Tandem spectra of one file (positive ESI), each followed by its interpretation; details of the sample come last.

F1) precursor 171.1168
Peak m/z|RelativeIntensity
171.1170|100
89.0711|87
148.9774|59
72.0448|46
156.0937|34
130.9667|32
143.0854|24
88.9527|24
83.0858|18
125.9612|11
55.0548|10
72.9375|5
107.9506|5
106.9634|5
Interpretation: Composition C13H15+; not identified further. Possibly formed in the source. It comes off at 348 s.

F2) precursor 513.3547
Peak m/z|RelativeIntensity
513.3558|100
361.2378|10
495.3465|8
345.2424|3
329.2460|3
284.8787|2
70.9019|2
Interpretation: Ion formula probably C30H50NaO5+. This scan alone may not settle the call. It comes off at 349 s.
Peak formulas, by exact mass: 329.2460 C20H34NaO2+; 345.2424 C22H33O3+; 361.2378 C22H33O4+; 495.3465 C30H48NaO4+ loss of H2O; 513.3558 precursor

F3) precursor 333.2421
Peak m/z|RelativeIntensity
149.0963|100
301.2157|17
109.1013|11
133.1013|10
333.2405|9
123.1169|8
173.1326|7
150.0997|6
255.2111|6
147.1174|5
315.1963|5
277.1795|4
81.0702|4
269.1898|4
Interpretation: Ion C21H33O3+, likely [M+H]+ of C21H32O3; structure open. It comes off at 349 s.
Possible structures for C21H32O3 [M+H]+ (probability): C=C1CC23CCC4C(C)(C(=O)O)CCCC4(C)C2CCC1(OC)C3 (15%); COC(=O)C1(C)CCCC2(C)C3=C(CCC12)C(C(C)C)=C(O)CC3 (4%); COC1CC2C(=CCC3C(C)(C(=O)O)CCCC23C)C=C1C(C)C (4%); something else (77%)
Peak formulas, by exact mass: 81.0702 C6H9+; 109.1013 C8H13+; 123.1169 C9H15+; 133.1013 C10H13+; 147.1174 C11H15+; 149.0963 C10H13O+; 173.1326 C13H17+; 255.2111 C19H27+ loss of C2H6O3; 269.1898 C19H25O+ loss of C2H8O2; 277.1795 C17H25O3+ loss of C4H8; 301.2157 C20H29O2+ loss of CH4O; 333.2405 precursor

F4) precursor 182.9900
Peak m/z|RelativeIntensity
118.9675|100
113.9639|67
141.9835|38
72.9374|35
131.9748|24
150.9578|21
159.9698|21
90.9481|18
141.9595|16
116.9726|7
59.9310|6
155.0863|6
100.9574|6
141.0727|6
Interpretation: Likely inorganic or metal-containing ion. It comes off at 350 s.

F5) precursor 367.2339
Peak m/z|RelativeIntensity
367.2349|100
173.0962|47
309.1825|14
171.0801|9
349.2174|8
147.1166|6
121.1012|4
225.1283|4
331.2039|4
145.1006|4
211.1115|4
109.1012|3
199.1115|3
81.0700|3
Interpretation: Ion C21H32N2NaO2+, likely [M+Na]+ of C21H32N2O2; structure open. Likely class: Indoles and derivatives. Another ion of the same compound would help confirm this. It comes off at 354 s.
Peak formulas, by exact mass: 81.0700 C6H9+; 109.1012 C8H13+; 121.1012 C9H13+; 145.1006 C11H13+; 147.1166 C11H15+; 171.0801 C12H11O+; 173.0962 C12H13O+; 199.1115 C14H15O+; 211.1115 C15H15O+; 225.1283 C16H17O+; 309.1825 C19H26NaO2+ loss of C2H6N2; 367.2349 precursor

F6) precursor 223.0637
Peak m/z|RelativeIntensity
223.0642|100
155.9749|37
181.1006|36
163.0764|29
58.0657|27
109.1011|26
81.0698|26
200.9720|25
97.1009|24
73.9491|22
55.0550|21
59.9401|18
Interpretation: Likely inorganic or metal-containing ion. This scan alone may not settle the call. It comes off at 354 s.

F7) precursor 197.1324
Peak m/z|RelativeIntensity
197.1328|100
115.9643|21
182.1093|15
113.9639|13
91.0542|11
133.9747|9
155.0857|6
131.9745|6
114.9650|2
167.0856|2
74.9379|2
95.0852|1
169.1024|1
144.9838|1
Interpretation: Ion formula probably C15H17+. This scan alone may not settle the call. It comes off at 355 s.

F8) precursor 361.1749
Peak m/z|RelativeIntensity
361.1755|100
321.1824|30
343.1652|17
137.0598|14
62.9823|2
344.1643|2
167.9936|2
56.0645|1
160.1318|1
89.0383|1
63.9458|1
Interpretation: Precursor loses H2O to 343.1652. Tentative formulas, best first: C19H25N2O5+ (score 0.87, explains 72%). Top candidate: [M+H]+ of C19H24N2O5. If C19H25N2O5+: peaks explained: 343.1652 C19H23N2O4+, 137.0598 C8H9O2+, 89.0383 C7H5+. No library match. It comes off at 356 s.

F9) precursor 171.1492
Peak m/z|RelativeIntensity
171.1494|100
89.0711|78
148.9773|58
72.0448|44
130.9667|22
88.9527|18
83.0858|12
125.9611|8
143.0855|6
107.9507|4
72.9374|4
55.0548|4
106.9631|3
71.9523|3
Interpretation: Tentatively 3-Cyclohexyl-1,1-dimethylurea, CN(C)C(=O)NC1CCCCC1 (C9H18N2O, [M+H]+). It comes off at 356 s.
Possible structures for C9H18N2O [M+H]+ (probability): 3-Cyclohexyl-1,1-dimethylurea, CN(C)C(=O)NC1CCCCC1 (58%); something else (42%)
Peak formulas, by exact mass: 55.0548 C4H7+; 72.0448 C3H6NO+ loss of C6H13N; 83.0858 C6H11+ loss of C3H8N2O; 89.0711 C3H9N2O+ loss of C6H10; 171.1494 precursor

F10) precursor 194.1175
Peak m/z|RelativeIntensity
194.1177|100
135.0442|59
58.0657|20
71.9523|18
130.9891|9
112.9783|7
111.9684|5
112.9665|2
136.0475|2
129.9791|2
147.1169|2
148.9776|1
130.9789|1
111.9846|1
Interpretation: Ion C11H16NO2+, likely [M]+ of C11H16NO2; structure open. It comes off at 357 s.
Possible structures for C11H16NO2 [M]+ (probability): (4-carboxyphenyl)methyl-trimethylazanium, C[N+](C)(C)Cc1ccc(C(=O)O)cc1 (48%); (3-carboxyphenyl)methyl-trimethylazanium, C[N+](C)(C)Cc1cccc(C(=O)O)c1 (3%); something else (49%)
Peak formulas, by exact mass: 58.0657 C3H8N+; 135.0442 C8H7O2+ loss of C3H9N; 194.1177 precursor

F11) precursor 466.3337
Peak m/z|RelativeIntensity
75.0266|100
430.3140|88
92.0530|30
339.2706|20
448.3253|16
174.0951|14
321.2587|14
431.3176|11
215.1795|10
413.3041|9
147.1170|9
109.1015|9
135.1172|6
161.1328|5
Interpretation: [M+H]+ of C27H47NO3S; a weak lead is CSCCNC(=O)CCC(C)C1CCC2C3CCC4CC(O)CCC4(C)C3CC(O)C12C or something close to it. It comes off at 357 s.
Possible structures for C27H47NO3S [M+H]+ (probability): CSCCNC(=O)CCC(C)C1CCC2C3CCC4CC(O)CCC4(C)C3CC(O)C12C (30%); CSCCNC(=O)CCC(C)C1CCC2C3C(O)CC4CC(O)CCC4(C)C3CCC12C (19%); something else (51%)
Peak formulas, by exact mass: 75.0266 C3H7S+; 92.0530 C3H10NS+; 109.1015 C8H13+; 135.1172 C10H15+; 147.1170 C11H15+; 161.1328 C12H17+; 174.0951 C8H16NOS+; 215.1795 C16H23+; 321.2587 C24H33+; 339.2706 C21H39OS+; 430.3140 C27H44NOS+ loss of 2 H2O; 448.3253 C27H46NO2S+ loss of H2O

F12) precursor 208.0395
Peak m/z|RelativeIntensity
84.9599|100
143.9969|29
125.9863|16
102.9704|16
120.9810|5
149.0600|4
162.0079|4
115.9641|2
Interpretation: Likely calcium adduct ion: CaC7H10N3O2+. It comes off at 358 s.

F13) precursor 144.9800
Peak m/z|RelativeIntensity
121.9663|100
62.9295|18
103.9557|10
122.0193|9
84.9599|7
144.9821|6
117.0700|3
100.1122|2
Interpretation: Likely inorganic or metal-containing ion. It comes off at 358 s.

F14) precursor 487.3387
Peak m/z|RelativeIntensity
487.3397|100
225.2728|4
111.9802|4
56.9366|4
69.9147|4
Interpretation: Composition C28H48NaO5+; not identified further. Another ion of the same compound would help confirm this. It comes off at 359 s.

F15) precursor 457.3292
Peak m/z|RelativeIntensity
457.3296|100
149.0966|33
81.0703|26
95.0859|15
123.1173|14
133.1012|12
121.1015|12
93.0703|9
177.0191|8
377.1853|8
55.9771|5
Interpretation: Ion formula probably C29H45O4+. This scan alone may not settle the call. It comes off at 359 s.
Peak formulas, by exact mass: 81.0703 C6H9+; 93.0703 C7H9+; 95.0859 C7H11+; 121.1015 C9H13+; 123.1173 C9H15+; 133.1012 C10H13+; 149.0966 C10H13O+; 177.0191 C9H5O4+; 457.3296 precursor

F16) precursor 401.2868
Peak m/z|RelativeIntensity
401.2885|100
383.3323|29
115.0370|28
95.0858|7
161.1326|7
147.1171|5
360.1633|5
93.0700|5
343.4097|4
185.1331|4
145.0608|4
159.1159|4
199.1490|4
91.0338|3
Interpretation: Ion C20H42NaO6+, likely [M+Na]+ of C20H42O6; structure open. This scan alone may not settle the call. It comes off at 362 s.
Peak formulas, by exact mass: 93.0700 C7H9+; 95.0858 C7H11+; 115.0370 C3H8NaO3+; 147.1171 C11H15+; 161.1326 C12H17+; 185.1331 C14H17+; 199.1490 C15H19+; 401.2885 precursor

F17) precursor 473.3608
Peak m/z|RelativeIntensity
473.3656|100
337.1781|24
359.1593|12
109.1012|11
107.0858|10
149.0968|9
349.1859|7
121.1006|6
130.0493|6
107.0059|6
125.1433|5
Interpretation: Ion formula probably C30H49O4+. This scan alone may not settle the call. It comes off at 364 s.

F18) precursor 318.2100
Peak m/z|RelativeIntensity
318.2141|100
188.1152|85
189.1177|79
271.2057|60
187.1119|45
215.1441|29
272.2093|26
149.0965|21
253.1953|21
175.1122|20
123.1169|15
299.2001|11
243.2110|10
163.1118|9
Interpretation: By mass alone: 123.1169 C9H15+. No confident formula. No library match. It comes off at 364 s.

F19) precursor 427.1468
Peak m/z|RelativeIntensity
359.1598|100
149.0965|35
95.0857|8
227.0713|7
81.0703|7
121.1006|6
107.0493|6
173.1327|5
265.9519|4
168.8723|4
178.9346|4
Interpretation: By mass alone: 173.1327 C13H17+, 149.0965 C10H13O+, 121.1006 C9H13+, 107.0493 C7H7O+, 95.0857 C7H11+, 81.0703 C6H9+. Tentative formulas, best first: C20H24N2NaO7+ (score 0.13, explains 84%). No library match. It comes off at 366 s.

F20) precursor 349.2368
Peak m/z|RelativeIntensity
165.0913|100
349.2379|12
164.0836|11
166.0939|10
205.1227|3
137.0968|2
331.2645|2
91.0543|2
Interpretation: Tentatively 7'-Carboxy-alpha-chromanol, Cc1c(C)c2c(c(C)c1O)CCC(C)(CCCC(C)CCC(=O)O)O2 (C21H32O4, [M+H]+). It comes off at 368 s.
Possible structures for C21H32O4 [M+H]+ (probability): 7'-Carboxy-alpha-chromanol, Cc1c(C)c2c(c(C)c1O)CCC(C)(CCCC(C)CCC(=O)O)O2 (68%); something else (32%)
Peak formulas, by exact mass: 164.0836 C10H12O2+•; 165.0913 C10H13O2+; 349.2379 precursor

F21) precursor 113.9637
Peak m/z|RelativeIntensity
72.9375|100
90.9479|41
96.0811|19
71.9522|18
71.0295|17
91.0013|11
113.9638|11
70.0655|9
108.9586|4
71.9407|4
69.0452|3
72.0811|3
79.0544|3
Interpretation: Likely iron adduct ion: FeC2H4NO+. It comes off at 369 s.

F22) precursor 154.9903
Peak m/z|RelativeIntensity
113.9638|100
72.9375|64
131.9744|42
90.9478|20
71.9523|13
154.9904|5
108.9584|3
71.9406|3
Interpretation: Likely inorganic or metal-containing ion. It comes off at 369 s.

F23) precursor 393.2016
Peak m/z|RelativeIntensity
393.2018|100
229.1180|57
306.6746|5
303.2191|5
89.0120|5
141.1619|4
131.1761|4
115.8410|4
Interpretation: Ion formula probably C20H29N2O6+. This scan alone may not settle the call. It comes off at 370 s.
Peak formulas, by exact mass: 229.1180 C10H17N2O4+; 393.2018 precursor

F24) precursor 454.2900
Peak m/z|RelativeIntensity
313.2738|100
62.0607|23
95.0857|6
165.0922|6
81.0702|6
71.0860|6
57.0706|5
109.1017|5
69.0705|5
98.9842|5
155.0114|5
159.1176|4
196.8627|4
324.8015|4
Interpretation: Likely the lipid LPE 16:0 (C21H44NO7P, [M+H]+). It comes off at 370 s.
Peak formulas, by exact mass: 57.0706 C4H9+; 62.0607 C2H8NO+; 69.0705 C5H9+; 71.0860 C5H11+; 81.0702 C6H9+; 95.0857 C7H11+; 98.9842 H4O4P+; 109.1017 C8H13+; 155.0114 C3H8O5P+; 159.1176 C12H15+; 165.0922 C10H13O2+; 313.2738 C19H37O3+

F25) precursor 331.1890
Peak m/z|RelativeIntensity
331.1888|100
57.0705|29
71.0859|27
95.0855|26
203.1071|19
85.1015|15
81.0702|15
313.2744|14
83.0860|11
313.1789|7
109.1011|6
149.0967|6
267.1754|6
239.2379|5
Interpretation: Precursor loses H2O to 313.1789. Tentative formulas, best first: C20H27O4+ (score 0.84, explains 87%). If C20H27O4+: main product ions: 313.1789 C20H25O3+, 267.1754 C19H23O+, 203.1071 C13H15O2+, 149.0967 C10H13O+, 109.1011 C8H13+, 95.0855 C7H11+, 85.1015 C6H13+, 83.0860 C6H11+, 81.0702 C6H9+, 71.0859 C5H11+, 57.0705 C4H9+. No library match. It comes off at 371 s.

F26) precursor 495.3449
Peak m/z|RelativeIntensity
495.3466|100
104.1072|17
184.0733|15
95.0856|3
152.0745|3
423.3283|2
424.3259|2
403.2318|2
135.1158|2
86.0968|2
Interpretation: By mass alone: 104.1072 C5H14NO+, 95.0856 C7H11+, 86.0968 C5H12N+. Possible markers: 104.1072 (choline). No confident formula. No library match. It comes off at 372 s.

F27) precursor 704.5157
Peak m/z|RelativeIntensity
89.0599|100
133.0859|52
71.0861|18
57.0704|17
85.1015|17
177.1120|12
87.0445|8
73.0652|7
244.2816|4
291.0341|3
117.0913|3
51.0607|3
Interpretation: [M+NH4]+ of C34H70O13; a weak lead is CCCCCCCCCCOCCOCCOCCOCCOCCOCCOCCOCCOCCOCCOCCOCCO or something close to it. Likely class: Organooxygen compounds. It comes off at 375 s.
Possible structures for C34H70O13 [M+NH4]+ (probability): CCCCCCCCCCOCCOCCOCCOCCOCCOCCOCCOCCOCCOCCOCCOCCO (58%); something else (42%)
Peak formulas, by exact mass: 57.0704 C4H9+; 71.0861 C5H11+; 73.0652 C4H9O+; 85.1015 C6H13+; 87.0445 C4H7O2+; 89.0599 C4H9O2+; 133.0859 C6H13O3+; 177.1120 C8H17O4+

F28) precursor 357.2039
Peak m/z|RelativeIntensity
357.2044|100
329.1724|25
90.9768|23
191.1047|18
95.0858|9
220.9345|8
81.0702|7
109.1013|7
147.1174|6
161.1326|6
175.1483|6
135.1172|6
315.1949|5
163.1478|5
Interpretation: Ion C20H30NaO4+, likely [M+Na]+ of C20H30O4; structure open. This scan alone may not settle the call. It comes off at 375 s.
Peak formulas, by exact mass: 81.0702 C6H9+; 95.0858 C7H11+; 109.1013 C8H13+; 135.1172 C10H15+; 147.1174 C11H15+; 161.1326 C12H17+; 163.1478 C12H19+; 175.1483 C13H19+; 191.1047 C10H16NaO2+; 329.1724 C18H26NaO4+ loss of C2H4; 357.2044 precursor

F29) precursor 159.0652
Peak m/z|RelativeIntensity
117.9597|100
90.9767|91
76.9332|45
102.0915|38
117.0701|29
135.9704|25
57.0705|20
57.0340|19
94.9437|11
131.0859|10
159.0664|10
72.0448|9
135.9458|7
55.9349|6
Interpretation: Ion formula probably C7H11O4+. Some main peaks are unassigned, so the spectrum may be mixed. It comes off at 376 s.

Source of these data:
Organism: Rattus norvegicus
Mass spectrometer: Q Exactive
Preparation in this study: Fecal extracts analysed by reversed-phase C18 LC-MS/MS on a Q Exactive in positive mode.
Sample: setting: chronic disruption of rhythms; material: feces; treatment: prebiotic diet
Project: ONR Primary - Rat - fecal
MassIVE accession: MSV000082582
